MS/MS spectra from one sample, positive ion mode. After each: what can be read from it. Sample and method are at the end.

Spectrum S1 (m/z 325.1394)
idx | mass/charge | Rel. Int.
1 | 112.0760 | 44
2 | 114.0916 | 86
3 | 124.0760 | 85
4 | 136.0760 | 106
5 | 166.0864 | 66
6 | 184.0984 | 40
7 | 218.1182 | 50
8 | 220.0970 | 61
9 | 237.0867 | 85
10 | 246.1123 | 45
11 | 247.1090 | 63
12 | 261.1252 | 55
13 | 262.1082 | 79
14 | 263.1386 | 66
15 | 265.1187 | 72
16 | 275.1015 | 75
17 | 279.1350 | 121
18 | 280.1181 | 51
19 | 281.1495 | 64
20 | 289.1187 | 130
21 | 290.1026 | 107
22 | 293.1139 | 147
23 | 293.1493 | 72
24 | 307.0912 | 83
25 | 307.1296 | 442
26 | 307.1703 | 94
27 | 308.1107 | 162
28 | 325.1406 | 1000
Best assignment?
Likely formula C15H20N2O6 ([M+H]+, ion C15H21N2O6+). Confidence 0.71. Retention 3.0 min.
Peak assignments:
- 325.1406 C15H21N2O6+ (precursor)
- 307.1296 C15H19N2O5+ loss of H2O
- 293.1139 C14H17N2O5+ loss of CH4O
- 290.1026 C15H16NO5+ loss of H2O + NH3
- 289.1187 C15H17N2O4+ loss of 2 H2O
- 281.1495 C14H21N2O4+ loss of CO2
- 280.1181 C14H18NO5+ loss of CH3NO
- 279.1350 C14H19N2O4+ loss of CH2O2
- 265.1187 C13H17N2O4+ loss of C2H4O2
- 263.1386 C14H19N2O3+ loss of CH2O3
- 262.1082 C14H16NO4+ loss of CH5NO2
- 246.1123 C14H16NO3+ loss of CH5NO3
- 237.0867 C11H13N2O4+ loss of C4H8O2
- 220.0970 C12H14NO3+ loss of C3H7NO3
- 218.1182 C13H16NO2+ loss of C2H5NO4
- 166.0864 C9H12NO2+ loss of C6H9NO4
- 136.0760 C8H10NO+ loss of C7H11NO5
- 124.0760 C7H10NO+
- 114.0916 C6H12NO+
- 112.0760 C6H10NO+

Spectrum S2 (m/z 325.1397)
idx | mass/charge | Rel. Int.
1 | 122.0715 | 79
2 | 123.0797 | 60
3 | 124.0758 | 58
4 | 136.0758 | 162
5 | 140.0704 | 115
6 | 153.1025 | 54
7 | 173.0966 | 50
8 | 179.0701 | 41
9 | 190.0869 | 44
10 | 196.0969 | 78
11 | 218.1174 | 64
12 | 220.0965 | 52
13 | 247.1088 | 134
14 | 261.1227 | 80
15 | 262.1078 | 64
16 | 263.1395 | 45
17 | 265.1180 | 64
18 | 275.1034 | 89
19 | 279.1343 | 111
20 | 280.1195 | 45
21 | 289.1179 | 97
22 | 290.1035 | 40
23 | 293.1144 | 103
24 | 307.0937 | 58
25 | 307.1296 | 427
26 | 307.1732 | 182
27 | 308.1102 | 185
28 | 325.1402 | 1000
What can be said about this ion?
Likely formula C15H20N2O6 ([M+H]+, ion C15H21N2O6+). Confidence 0.71. Retention 3.1 min.
Peak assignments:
- 325.1402 C15H21N2O6+ (precursor)
- 307.1296 C15H19N2O5+ loss of H2O
- 293.1144 C14H17N2O5+ loss of CH4O
- 290.1035 C15H16NO5+ loss of H2O + NH3
- 289.1179 C15H17N2O4+ loss of 2 H2O
- 279.1343 C14H19N2O4+ loss of CH2O2
- 275.1034 C14H15N2O4+ loss of CH6O2
- 265.1180 C13H17N2O4+ loss of C2H4O2
- 263.1395 C14H19N2O3+ loss of CH2O3
- 262.1078 C14H16NO4+ loss of CH5NO2
- 261.1227 C14H17N2O3+ loss of CH2O2 + H2O
- 247.1088 C13H15N2O3+ loss of C2H6O3
- 220.0965 C12H14NO3+ loss of C3H7NO3
- 218.1174 C13H16NO2+ loss of C2H5NO4
- 196.0969 C10H14NO3+ loss of C5H7NO3
- 190.0869 C11H12NO2+ loss of C4H9NO4
- 179.0701 C10H11O3+ loss of C5H10N2O3
- 173.0966 C12H13O+ loss of C3H8N2O5
- 153.1025 C8H13N2O+ loss of C7H8O5
- 140.0704 C7H10NO2+ loss of C8H11NO4
- 136.0758 C8H10NO+ loss of C7H11NO5
- 124.0758 C7H10NO+
- 123.0797 C8H11O+

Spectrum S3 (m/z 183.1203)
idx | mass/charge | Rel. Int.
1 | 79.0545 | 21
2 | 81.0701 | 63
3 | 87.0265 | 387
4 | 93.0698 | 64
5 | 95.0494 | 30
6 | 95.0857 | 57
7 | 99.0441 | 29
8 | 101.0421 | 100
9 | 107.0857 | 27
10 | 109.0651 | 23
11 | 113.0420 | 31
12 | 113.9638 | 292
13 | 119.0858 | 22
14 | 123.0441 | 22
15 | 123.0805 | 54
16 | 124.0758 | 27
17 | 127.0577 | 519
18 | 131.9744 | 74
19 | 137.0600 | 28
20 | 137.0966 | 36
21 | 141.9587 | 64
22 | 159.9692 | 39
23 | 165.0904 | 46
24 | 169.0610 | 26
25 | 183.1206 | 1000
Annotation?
Best ion formula, uncertain: C11H19S+. Confidence 0.76. Retention 2.8 min.
Peak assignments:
- 183.1206 C11H19S+ (precursor)
- 127.0577 C7H11S+ loss of C4H8
- 119.0858 C9H11+ loss of C2H8S
- 113.0420 C6H9S+ loss of C5H10
- 107.0857 C8H11+ loss of C3H8S
- 101.0421 C5H9S+ loss of C6H10
- 95.0857 C7H11+ loss of C4H8S
- 93.0698 C7H9+ loss of C4H10S
- 87.0265 C4H7S+ loss of C7H12
- 81.0701 C6H9+ loss of C5H10S
- 79.0545 C6H7+ loss of C5H12S

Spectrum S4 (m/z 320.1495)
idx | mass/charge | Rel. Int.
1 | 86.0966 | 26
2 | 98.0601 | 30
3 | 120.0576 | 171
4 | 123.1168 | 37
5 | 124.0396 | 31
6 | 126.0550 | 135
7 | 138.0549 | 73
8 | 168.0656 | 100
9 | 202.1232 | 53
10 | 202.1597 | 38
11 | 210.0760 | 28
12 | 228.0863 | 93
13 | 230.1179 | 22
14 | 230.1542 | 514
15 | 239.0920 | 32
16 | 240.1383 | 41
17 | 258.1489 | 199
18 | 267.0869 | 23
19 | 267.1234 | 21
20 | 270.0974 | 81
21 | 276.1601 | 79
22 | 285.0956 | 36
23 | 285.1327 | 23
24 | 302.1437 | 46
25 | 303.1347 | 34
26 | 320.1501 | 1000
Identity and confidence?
Best ion formula, uncertain: C17H22NO5+. Confidence 0.75. Retention 3.2 min.
Peak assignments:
- 320.1501 C17H22NO5+ (precursor)
- 276.1601 C16H22NO3+ loss of CO2
- 267.1234 C14H19O5+ loss of C3H3N
- 258.1489 C16H20NO2+ loss of CH2O3
- 240.1383 C16H18NO+ loss of CH4O4
- 239.0920 C12H15O5+ loss of C5H7N
- 230.1542 C15H20NO+ loss of C2H2O4
- 230.1179 C14H16NO2+ loss of C3H6O3
- 228.0863 C10H14NO5+ loss of C7H8
- 210.0760 C10H12NO4+ loss of C7H10O
- 202.1597 C14H20N+ loss of C3H2O5
- 202.1232 C13H16NO+ loss of C4H6O4
- 168.0656 C8H10NO3+ loss of C9H12O2
- 138.0549 C7H8NO2+ loss of C10H14O3
- 126.0550 C6H8NO2+ loss of C11H14O3
- 124.0396 C6H6NO2+ loss of C11H16O3
- 123.1168 C9H15+ loss of C8H7NO5
- 120.0576 C8H8O+•
- 98.0601 C5H8NO+
- 86.0966 C5H12N+

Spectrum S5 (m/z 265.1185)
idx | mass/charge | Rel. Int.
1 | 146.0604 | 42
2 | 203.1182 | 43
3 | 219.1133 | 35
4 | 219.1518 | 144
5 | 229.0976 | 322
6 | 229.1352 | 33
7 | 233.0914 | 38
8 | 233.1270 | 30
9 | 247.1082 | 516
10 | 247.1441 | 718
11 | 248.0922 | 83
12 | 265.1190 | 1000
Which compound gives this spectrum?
The ion is C13H17N2O4+. Confidence 0.99. Retention 3.3 min.
Peak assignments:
- 265.1190 C13H17N2O4+ (precursor)
- 248.0922 C13H14NO4+ loss of NH3
- 247.1082 C13H15N2O3+ loss of H2O
- 233.0914 C12H13N2O3+ loss of CH4O
- 229.0976 C13H13N2O2+ loss of 2 H2O
- 219.1133 C12H15N2O2+ loss of CH2O2
- 203.1182 C12H15N2O+ loss of CH2O3
- 146.0604 C9H8NO+ loss of C4H9NO3

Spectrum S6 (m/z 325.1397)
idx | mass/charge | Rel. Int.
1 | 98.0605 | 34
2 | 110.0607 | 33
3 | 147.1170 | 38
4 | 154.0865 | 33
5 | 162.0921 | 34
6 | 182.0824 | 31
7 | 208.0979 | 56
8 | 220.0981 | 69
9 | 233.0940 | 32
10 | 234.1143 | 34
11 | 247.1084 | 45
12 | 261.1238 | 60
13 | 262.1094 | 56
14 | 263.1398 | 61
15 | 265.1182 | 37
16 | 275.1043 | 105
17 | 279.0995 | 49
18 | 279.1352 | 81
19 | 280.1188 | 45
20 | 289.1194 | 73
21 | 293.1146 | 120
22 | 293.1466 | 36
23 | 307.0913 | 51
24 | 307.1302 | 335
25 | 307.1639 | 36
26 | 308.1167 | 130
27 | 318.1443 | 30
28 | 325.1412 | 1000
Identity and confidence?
Best ion formula, uncertain: C15H21N2O6+. Retention 2.8 min.

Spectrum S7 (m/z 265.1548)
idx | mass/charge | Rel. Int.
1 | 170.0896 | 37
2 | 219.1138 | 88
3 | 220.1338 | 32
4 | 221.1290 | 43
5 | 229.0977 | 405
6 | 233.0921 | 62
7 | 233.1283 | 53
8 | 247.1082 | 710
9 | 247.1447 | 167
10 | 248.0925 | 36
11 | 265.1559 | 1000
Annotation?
The ion is C14H21N2O3+. This scan alone may not settle the call. Retention 3.1 min.

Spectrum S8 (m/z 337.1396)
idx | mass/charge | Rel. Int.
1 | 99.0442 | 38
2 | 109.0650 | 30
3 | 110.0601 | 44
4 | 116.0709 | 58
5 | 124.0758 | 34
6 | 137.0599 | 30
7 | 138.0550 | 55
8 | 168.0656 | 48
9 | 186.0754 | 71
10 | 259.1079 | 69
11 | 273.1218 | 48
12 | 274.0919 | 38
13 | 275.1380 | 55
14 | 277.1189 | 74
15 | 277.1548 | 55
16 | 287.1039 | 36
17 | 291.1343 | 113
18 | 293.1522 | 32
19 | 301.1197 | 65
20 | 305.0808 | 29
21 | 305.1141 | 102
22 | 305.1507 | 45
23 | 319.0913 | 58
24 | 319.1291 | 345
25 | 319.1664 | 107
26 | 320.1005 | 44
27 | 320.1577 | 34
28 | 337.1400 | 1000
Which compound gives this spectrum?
Best ion formula, uncertain: C16H21N2O6+. Confidence 0.77. Retention 3.3 min.
Peak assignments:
- 337.1400 C16H21N2O6+ (precursor)
- 319.1291 C16H19N2O5+ loss of H2O
- 305.1141 C15H17N2O5+ loss of CH4O
- 291.1343 C15H19N2O4+ loss of CH2O2
- 287.1039 C15H15N2O4+ loss of CH6O2
- 277.1189 C14H17N2O4+ loss of C2H4O2
- 273.1218 C12H19NO6+•
- 259.1079 C14H15N2O3+ loss of C2H6O3
- 186.0754 C8H12NO4+ loss of C8H9NO2
- 168.0656 C8H10NO3+ loss of C8H11NO3
- 138.0550 C7H8NO2+ loss of C9H13NO4
- 137.0599 C8H9O2+
- 124.0758 C7H10NO+
- 116.0709 C5H10NO2+
- 110.0601 C6H8NO+
- 109.0650 C7H9O+
- 99.0442 C5H7O2+

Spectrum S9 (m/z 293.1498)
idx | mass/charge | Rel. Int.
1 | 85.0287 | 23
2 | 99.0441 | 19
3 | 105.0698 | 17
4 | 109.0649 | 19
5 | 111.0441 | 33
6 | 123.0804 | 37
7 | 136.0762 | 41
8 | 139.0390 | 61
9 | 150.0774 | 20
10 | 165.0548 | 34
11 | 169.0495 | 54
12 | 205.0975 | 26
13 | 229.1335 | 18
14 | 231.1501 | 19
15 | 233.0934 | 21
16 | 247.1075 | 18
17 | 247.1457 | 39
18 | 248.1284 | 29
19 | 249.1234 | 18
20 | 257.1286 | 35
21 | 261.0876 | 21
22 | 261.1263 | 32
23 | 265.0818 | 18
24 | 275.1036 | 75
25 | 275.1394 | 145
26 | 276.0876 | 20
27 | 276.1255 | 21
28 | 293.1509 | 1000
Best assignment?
Best ion formula, uncertain: C15H21N2O4+. Confidence 0.89. Retention 2.9 min.
Peak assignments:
- 293.1509 C15H21N2O4+ (precursor)
- 275.1394 C15H19N2O3+ loss of H2O
- 257.1286 C15H17N2O2+ loss of 2 H2O
- 249.1234 C13H17N2O3+ loss of C2H4O
- 248.1284 C14H18NO3+ loss of CH3NO
- 247.1075 C13H15N2O3+ loss of C2H6O
- 231.1501 C14H19N2O+ loss of CH2O3
- 229.1335 C14H17N2O+ loss of CH2O2 + H2O
- 205.0975 C11H13N2O2+ loss of C4H8O2
- 169.0495 C8H9O4+ loss of C7H12N2
- 165.0548 C9H9O3+ loss of C6H12N2O
- 139.0390 C7H7O3+ loss of C8H14N2O
- 136.0762 C8H10NO+ loss of C7H11NO3
- 123.0804 C8H11O+ loss of C7H10N2O3
- 111.0441 C6H7O2+ loss of C9H14N2O2
- 109.0649 C7H9O+ loss of C8H12N2O3
- 105.0698 C8H9+ loss of C7H12N2O4
- 99.0441 C5H7O2+ loss of C10H14N2O2
- 85.0287 C4H5O2+

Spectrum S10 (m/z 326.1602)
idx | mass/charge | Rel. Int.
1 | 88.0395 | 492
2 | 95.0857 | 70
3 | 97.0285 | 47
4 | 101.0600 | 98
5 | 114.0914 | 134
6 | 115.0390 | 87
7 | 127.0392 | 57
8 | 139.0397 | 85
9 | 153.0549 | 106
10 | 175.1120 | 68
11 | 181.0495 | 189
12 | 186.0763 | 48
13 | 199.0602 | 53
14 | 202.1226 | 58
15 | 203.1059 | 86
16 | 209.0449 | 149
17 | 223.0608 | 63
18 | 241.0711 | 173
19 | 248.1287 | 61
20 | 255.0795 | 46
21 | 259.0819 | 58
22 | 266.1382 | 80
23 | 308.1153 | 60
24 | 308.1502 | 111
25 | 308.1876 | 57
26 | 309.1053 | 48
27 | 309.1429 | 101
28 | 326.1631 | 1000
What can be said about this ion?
Losses from the precursor: H2O to 308.1502, C2H4O2 to 266.1382. Candidate ion formulas, none certain: C16H24NO6+ (79% of fragment height). If right, neutral C16H23NO6, [M+H]+. Under C16H24NO6+: fragments: 308.1502 C16H22NO5+, 266.1382 C14H20NO4+, 248.1287 C14H18NO3+, 241.0711 C11H13O6+, 223.0608 C11H11O5+, 209.0449 C10H9O5+, 203.1059 C13H15O2+, 202.1226 C13H16NO+, 199.0602 C9H11O5+, 186.0763 C8H12NO4+, 181.0495 C9H9O4+, 175.1120 C12H15O+, 153.0549 C8H9O3+, 139.0397 C7H7O3+, 127.0392 C6H7O3+, 115.0390 C5H7O3+, 114.0914 C6H12NO+, 101.0600 C5H9O2+, 97.0285 C5H5O2+, 95.0857 C7H11+, 88.0395 C3H6NO2+. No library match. Retention 3.0 min.

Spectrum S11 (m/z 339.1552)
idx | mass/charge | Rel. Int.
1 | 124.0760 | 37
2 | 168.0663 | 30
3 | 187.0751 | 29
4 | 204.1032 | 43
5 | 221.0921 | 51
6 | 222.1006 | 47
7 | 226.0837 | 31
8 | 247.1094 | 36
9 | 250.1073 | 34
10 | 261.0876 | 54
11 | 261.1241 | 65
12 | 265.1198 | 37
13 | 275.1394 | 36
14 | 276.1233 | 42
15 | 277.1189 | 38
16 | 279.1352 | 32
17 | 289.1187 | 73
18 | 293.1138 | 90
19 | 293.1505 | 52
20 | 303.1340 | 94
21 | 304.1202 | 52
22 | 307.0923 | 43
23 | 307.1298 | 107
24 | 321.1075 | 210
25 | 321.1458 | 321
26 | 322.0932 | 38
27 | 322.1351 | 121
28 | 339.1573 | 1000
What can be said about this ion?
Best ion formula, uncertain: C16H23N2O6+. Confidence 0.55. Retention 3.2 min.
Peak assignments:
- 339.1573 C16H23N2O6+ (precursor)
- 321.1458 C16H21N2O5+ loss of H2O
- 307.1298 C15H19N2O5+ loss of CH4O
- 303.1340 C16H19N2O4+ loss of 2 H2O
- 293.1505 C15H21N2O4+ loss of CH2O2
- 293.1138 C14H17N2O5+ loss of C2H6O
- 289.1187 C15H17N2O4+ loss of CH6O2
- 277.1189 C14H17N2O4+ loss of C2H6O2
- 276.1233 C15H18NO4+ loss of CH5NO2
- 275.1394 C15H19N2O3+ loss of CH2O2 + H2O
- 261.1241 C14H17N2O3+ loss of C2H6O3
- 261.0876 C13H13N2O4+ loss of C3H10O2
- 250.1073 C13H16NO4+ loss of C3H7NO2
- 222.1006 C11H14N2O3+•
- 221.0921 C11H13N2O3+ loss of C5H10O3
- 187.0751 C12H11O2+ loss of C4H12N2O4
- 168.0663 C8H10NO3+ loss of C8H13NO3
- 124.0760 C7H10NO+
Structure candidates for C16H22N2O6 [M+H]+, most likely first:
- 0.11 Pyriferine b, C=C1CCC(OC)C(=O)C1=C(O)C1(C)NC(=O)CCC(N)C(=O)O1
- 0.89 none of these

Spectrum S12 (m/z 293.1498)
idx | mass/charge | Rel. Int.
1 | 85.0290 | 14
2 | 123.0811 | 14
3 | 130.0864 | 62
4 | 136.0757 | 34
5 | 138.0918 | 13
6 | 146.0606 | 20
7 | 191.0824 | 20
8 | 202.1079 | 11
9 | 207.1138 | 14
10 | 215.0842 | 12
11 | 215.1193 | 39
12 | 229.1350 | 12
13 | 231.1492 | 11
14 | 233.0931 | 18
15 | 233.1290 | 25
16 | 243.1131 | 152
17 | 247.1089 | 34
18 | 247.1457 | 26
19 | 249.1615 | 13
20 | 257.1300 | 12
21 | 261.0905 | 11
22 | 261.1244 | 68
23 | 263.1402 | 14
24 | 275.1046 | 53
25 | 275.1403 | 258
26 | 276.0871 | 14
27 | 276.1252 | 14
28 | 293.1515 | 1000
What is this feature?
Best ion formula, uncertain: C15H21N2O4+. Retention 3.3 min.

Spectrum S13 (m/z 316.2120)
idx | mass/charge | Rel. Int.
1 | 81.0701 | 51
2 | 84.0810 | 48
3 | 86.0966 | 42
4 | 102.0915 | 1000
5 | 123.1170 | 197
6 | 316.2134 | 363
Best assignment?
Likely formula C16H29NO5 ([M+H]+, ion C16H30NO5+). Likely class: Fatty Acyls. Confidence 0.89. Retention 3.3 min.
Peak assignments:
- 316.2134 C16H30NO5+ (precursor)
- 123.1170 C9H15+ loss of C7H15NO5
- 102.0915 C5H12NO+
- 86.0966 C5H12N+
- 84.0810 C5H10N+
- 81.0701 C6H9+
Structure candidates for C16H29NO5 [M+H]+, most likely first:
- 0.11 COC(=O)CCC(=O)OCCN1C(C)(C)CC(O)CC1(C)C
- 0.03 CC1(C)CC(OC(=O)CCCC(=O)O)CC(C)(C)N1CCO (in silico)
- 0.03 COC(=O)CCC(=O)OC1CC(C)(C)N(CCO)C(C)(C)C1 (in silico)
- 0.83 none of these

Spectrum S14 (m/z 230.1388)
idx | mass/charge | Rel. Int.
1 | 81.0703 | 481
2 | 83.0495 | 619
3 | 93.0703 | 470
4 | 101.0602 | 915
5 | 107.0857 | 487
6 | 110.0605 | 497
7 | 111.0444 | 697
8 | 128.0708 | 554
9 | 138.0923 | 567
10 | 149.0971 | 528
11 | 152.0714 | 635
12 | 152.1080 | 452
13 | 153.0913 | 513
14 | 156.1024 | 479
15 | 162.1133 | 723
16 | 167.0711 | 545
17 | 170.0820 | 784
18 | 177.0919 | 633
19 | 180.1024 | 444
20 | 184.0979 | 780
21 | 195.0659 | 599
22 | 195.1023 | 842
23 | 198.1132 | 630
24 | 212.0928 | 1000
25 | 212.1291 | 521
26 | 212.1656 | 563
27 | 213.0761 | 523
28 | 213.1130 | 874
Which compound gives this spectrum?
The ion is C11H20NO4+. Confidence 0.96. Retention 3.1 min.
Peak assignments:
- 213.1130 C11H17O4+ loss of NH3
- 212.1291 C11H18NO3+ loss of H2O
- 198.1132 C10H16NO3+ loss of CH4O
- 195.1023 C11H15O3+ loss of H2O + NH3
- 184.0979 C9H14NO3+ loss of C2H6O
- 180.1024 C10H14NO2+ loss of CH6O2
- 177.0919 C11H13O2+ loss of 2 H2O + NH3
- 170.0820 C8H12NO3+ loss of C3H8O
- 167.0711 C9H11O3+ loss of C2H9NO
- 162.1133 C7H16NO3+ loss of C4H4O
- 156.1024 C8H14NO2+ loss of C3H6O2
- 153.0913 C9H13O2+ loss of C2H7NO2
- 152.1080 C9H14NO+ loss of C2H6O3
- 152.0714 C8H10NO2+ loss of C3H10O2
- 149.0971 C10H13O+ loss of CH7NO3
- 111.0444 C6H7O2+ loss of C5H13NO2
- 107.0857 C8H11+ loss of C3H9NO4
- 101.0602 C5H9O2+ loss of C6H11NO2
- 93.0703 C7H9+ loss of C4H11NO4
- 83.0495 C5H7O+ loss of C6H13NO3
- 81.0703 C6H9+ loss of C5H11NO4

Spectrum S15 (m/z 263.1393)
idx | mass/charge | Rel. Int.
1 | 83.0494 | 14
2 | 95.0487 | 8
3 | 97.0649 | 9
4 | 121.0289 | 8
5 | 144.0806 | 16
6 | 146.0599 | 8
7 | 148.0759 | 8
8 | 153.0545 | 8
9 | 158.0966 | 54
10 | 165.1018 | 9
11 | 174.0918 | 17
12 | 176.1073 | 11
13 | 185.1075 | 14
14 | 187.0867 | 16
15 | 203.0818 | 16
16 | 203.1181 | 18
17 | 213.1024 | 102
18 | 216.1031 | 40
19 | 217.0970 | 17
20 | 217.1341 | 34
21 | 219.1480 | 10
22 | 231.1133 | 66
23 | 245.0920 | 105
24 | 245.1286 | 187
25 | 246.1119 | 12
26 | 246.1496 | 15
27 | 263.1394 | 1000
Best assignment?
Likely formula C14H18N2O3 ([M+H]+, ion C14H19N2O3+). Confidence 0.86. Retention 2.8 min.
Peak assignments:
- 263.1394 C14H19N2O3+ (precursor)
- 246.1119 C14H16NO3+ loss of NH3
- 245.1286 C14H17N2O2+ loss of H2O
- 231.1133 C13H15N2O2+ loss of CH4O
- 217.1341 C13H17N2O+ loss of CH2O2
- 217.0970 C12H13N2O2+ loss of C2H6O
- 213.1024 C13H13N2O+ loss of CH6O2
- 203.1181 C12H15N2O+ loss of C2H4O2
- 203.0818 C11H11N2O2+ loss of C3H8O
- 187.0867 C11H11N2O+ loss of C3H8O2
- 185.1075 C12H13N2+ loss of C2H6O3
- 176.1073 C11H14NO+ loss of C3H5NO2
- 174.0918 C11H12NO+ loss of C3H7NO2
- 165.1018 C9H13N2O+ loss of C5H6O2
- 158.0966 C11H12N+ loss of C3H7NO3
- 153.0545 C8H9O3+ loss of C6H10N2
- 148.0759 C9H10NO+ loss of C5H9NO2
- 146.0599 C9H8NO+ loss of C5H11NO2
- 144.0806 C10H10N+ loss of C4H9NO3
- 121.0289 C7H5O2+ loss of C7H14N2O
- 97.0649 C6H9O+ loss of C8H10N2O2
- 95.0487 C6H7O+ loss of C8H12N2O2
- 83.0494 C5H7O+ loss of C9H12N2O2

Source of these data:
MS platform: Q Exactive
Preparation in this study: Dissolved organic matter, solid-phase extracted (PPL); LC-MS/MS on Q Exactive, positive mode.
Method: Q Exactive, positive mode, MS2
Material: dissolved organic matter
Dataset: DOM Interlab-LCMS Lab1
